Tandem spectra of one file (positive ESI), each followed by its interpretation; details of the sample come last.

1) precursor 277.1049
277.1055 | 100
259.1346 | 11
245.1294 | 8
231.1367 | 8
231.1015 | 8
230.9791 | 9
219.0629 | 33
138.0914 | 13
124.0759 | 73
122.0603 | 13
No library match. No confident formula. Low-mass fragments fit 138.0914 C8H12NO+, 124.0759 C7H10NO+, 122.0603 C7H8NO+. Retention time: 307 s.

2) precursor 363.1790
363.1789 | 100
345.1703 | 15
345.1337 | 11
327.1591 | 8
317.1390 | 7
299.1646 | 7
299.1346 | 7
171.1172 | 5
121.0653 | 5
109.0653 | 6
Ion formula probably C20H27O6+. Confidence 0.82. Retention time: 307 s.
Peak assignments: 363.1789 C20H27O6+ precursor; 345.1703 C20H25O5+ loss of H2O; 327.1591 C20H23O4+ loss of 2 H2O; 317.1390 C18H21O5+ loss of C2H6O; 299.1646 C19H23O3+ loss of CH2O2 + H2O; 171.1172 C13H15+; 121.0653 C8H9O+; 109.0653 C7H9O+
Ranked candidates for C20H26O6 [M+H]+: Nodosin, C=C1C(=O)C23CC1CC(O)C2C12COC(O)C1C(C)(C)CCC2OC3=O 0.18; not listed 0.82

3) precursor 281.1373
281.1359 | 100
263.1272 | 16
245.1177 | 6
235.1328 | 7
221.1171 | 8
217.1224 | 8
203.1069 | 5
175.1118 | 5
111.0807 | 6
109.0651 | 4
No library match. No confident formula. Neutral losses: H2O to 263.1272, CH2O2 to 235.1328, C2H4O2 to 221.1171, CH2O2 + H2O to 217.1224. Low-mass fragments fit 111.0807 C7H11O+, 109.0651 C7H9O+. Retention time: 308 s.

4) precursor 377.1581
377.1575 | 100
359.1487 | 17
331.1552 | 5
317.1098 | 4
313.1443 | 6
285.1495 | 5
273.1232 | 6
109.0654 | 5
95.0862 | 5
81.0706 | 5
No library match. No confident formula. Neutral losses: H2O to 359.1487. Low-mass fragments fit 109.0654 C7H9O+, 95.0862 C7H11+, 81.0706 C6H9+. Retention time: 312 s.

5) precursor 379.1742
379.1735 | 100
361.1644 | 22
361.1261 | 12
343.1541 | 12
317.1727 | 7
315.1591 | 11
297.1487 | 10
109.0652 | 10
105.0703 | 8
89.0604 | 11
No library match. No confident formula. Neutral losses: H2O to 361.1644, 2 H2O to 343.1541, CH2O2 + H2O to 315.1591. Low-mass fragments fit 109.0652 C7H9O+, 105.0703 C8H9+, 89.0604 C4H9O2+. Retention time: 311 s.

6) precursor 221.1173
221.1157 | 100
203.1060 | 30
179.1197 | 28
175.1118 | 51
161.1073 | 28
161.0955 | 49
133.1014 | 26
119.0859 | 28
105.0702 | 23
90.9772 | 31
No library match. No confident formula. Neutral losses: CH2O2 to 175.1118, C2H4O2 to 161.0955. Low-mass fragments fit 161.1073 C10H13N2+, 119.0859 C9H11+, 105.0702 C8H9+. Retention time: 306 s.

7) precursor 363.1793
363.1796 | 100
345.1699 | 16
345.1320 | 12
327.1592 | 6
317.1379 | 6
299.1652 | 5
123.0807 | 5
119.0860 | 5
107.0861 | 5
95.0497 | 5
Likely formula C20H26O6 ([M+H]+, ion C20H27O6+). Confidence 0.85. Retention time: 313 s.
Peak assignments: 363.1796 C20H27O6+ precursor; 345.1699 C20H25O5+ loss of H2O; 327.1592 C20H23O4+ loss of 2 H2O; 317.1379 C18H21O5+ loss of C2H6O; 299.1652 C19H23O3+ loss of CH2O2 + H2O; 119.0860 C9H11+; 107.0861 C8H11+; 95.0497 C6H7O+
Ranked candidates for C20H26O6 [M+H]+: Enmein, C=C1C(=O)C23CC1CCC2C12COC(O)C1C(C)(C)C(O)CC2OC3=O 0.39; not listed 0.61

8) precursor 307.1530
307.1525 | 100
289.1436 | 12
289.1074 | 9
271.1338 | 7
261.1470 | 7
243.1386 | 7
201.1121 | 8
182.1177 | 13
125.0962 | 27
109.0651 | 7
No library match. No confident formula. Neutral losses: H2O to 289.1436, 2 H2O to 271.1338, CH2O2 + H2O to 243.1386. Low-mass fragments fit 125.0962 C8H13O+, 109.0651 C7H9O+. Retention time: 313 s.

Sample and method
Source given for the study: environmental samples
Acquired on: Q Exactive
Preparation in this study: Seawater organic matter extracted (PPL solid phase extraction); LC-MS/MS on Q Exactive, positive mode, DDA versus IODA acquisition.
Material: seawater dissolved organic matter
Method: IODA acquisition, positive mode
Project: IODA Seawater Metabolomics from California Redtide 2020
